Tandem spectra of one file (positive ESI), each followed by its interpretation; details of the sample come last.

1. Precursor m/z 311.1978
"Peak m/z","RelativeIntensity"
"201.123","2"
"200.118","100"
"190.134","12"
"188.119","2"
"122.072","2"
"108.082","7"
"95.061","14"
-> Fragments with one fitting formula: 95.061 C5H7N2+. Formula candidates: C17H23N6+ (53% of fragment height). RT = 0.5 min

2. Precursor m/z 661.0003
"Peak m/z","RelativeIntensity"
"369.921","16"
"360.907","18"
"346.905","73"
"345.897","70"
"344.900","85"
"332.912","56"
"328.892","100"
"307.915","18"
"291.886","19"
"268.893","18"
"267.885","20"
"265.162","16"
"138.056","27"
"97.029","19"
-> Likely inorganic or metal-containing ion. RT = 0.9 min

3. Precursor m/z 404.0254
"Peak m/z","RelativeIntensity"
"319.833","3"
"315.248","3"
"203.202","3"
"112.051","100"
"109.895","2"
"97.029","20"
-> [M+H]+ of C9H15N3O11P2; best candidate, uncertain: Cytidine 5'-diphosphate, N=c1ccn(C2OC(COP(=O)(O)OP(=O)(O)O)C(O)C2O)c(O)n1. RT = 0.9 min.
Ranked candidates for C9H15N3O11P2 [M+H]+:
  0.61 Cytidine 5'-diphosphate, N=c1ccn(C2OC(COP(=O)(O)OP(=O)(O)O)C(O)C2O)c(O)n1
  0.03 Nc1nc(=O)ccn1C1OC(COP(=O)(O)OP(=O)(O)O)C(O)C1O
  0.36 not listed
Peak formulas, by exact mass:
  112.051 C4H6N3O+
  97.029 C5H5O2+

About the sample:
Instrument: Thermo Fusion
Material: metabolite standards
Run type: standard
Study: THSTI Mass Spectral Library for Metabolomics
Tags: metabolomics, standards
Repository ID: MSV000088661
